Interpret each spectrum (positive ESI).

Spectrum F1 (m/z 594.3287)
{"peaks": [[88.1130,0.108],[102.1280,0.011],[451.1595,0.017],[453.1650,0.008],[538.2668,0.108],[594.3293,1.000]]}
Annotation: Losses from the precursor: C4H8 to 538.2668. By mass alone: 102.1280 C6H16N+, 88.1130 C5H14N+. tR 51 s.

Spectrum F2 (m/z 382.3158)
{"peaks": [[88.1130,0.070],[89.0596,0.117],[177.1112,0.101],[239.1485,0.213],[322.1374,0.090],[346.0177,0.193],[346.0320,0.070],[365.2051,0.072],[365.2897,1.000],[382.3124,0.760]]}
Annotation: Losses from the precursor: NH3 to 365.2897. By mass alone: 89.0596 C4H9O2+, 88.1130 C5H14N+. tR 58 s.

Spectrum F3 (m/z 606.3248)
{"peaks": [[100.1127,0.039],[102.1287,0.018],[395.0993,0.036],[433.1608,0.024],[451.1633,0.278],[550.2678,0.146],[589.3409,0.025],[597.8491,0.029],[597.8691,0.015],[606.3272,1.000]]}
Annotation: By mass alone: 102.1287 C6H16N+, 100.1127 C6H14N+. tR 54 s.

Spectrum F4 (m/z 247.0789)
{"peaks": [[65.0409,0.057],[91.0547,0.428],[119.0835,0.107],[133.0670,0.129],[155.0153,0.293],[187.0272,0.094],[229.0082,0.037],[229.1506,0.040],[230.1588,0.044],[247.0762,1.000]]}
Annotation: By mass alone: 91.0547 C7H7+. Tentative formulas, best first: C14H15O2S+ (score 0.11, explains 40%). tR 34 s.

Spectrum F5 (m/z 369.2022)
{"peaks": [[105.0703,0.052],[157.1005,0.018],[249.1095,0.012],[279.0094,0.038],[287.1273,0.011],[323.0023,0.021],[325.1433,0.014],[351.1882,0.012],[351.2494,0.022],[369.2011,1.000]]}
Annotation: Tentative composition C21H30NaO4+. tR 30 s.

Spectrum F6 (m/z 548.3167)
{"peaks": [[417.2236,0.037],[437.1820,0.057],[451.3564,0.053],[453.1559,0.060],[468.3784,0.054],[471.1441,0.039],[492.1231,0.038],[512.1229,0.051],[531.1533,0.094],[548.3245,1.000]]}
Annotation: Not annotated. tR 48 s.

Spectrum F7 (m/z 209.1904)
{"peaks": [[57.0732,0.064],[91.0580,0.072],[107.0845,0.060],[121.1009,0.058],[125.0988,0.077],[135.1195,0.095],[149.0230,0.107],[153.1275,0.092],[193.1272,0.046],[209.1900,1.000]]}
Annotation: The ion is C14H25O+. This ion alone may not settle the call. tR 50 s.

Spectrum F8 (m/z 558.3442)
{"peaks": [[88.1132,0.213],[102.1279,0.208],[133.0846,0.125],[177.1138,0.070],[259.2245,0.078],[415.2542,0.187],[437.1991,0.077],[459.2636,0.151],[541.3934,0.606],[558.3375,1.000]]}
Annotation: By mass alone: 102.1279 C6H16N+. tR 54 s.

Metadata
Sample origin: Rattus norvegicus
Study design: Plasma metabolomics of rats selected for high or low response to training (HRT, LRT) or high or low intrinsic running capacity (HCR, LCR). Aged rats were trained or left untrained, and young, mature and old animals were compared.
Treatment: untrained control
Time: 4 week of age
Strain: low capacity runner (LCR)
Sex: Male
Method: RP LC-QTOF
Material: plasma
Title: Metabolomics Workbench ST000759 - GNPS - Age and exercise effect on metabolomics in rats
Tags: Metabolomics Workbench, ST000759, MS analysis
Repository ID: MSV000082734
